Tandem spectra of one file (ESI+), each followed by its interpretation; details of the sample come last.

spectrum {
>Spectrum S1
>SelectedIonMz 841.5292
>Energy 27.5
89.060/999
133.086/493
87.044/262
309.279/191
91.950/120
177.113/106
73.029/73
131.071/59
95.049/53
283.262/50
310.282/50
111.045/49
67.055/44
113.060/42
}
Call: Small ions: 89.060 C4H9O2+, 87.044 C4H7O2+, 73.029 C3H5O2+. Commonly read as 89.060 (polyethylene glycol unit), though other structures fit. RT 2.6 min.

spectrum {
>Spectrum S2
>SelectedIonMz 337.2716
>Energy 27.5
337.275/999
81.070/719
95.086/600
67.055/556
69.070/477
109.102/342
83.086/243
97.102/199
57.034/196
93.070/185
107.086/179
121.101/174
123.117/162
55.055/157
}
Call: Best ion formula, uncertain: C21H37O3+. Confidence 0.80. RT 2.6 min.
Peaks: 55.055 C4H7+; 57.034 C3H5O+; 67.055 C5H7+; 69.070 C5H9+; 81.070 C6H9+; 83.086 C6H11+; 93.070 C7H9+; 95.086 C7H11+; 97.102 C7H13+; 107.086 C8H11+; 109.102 C8H13+; 121.101 C9H13+; 123.117 C9H15+; 337.275 C21H37O3+ (precursor)

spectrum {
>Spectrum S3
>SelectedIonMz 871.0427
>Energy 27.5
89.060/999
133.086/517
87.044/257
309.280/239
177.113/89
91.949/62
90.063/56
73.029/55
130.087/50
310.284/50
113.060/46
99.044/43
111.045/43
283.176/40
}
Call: Small ions: 89.060 C4H9O2+, 87.044 C4H7O2+, 73.029 C3H5O2+. Commonly read as 89.060 (polyethylene glycol unit), though other structures fit. The spectrum may be mixed. RT 2.6 min.

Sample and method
Sample origin: Mus musculus
Instrument: Thermo Q Exactive Orbitrap
Treatment: dimethyl fumarate
Medium: control diet
Material: blood plasma
This injection: chromatography: Reversed phase; Thermo Acclaim C30 (150 x 2.1mm,3um)
Dataset: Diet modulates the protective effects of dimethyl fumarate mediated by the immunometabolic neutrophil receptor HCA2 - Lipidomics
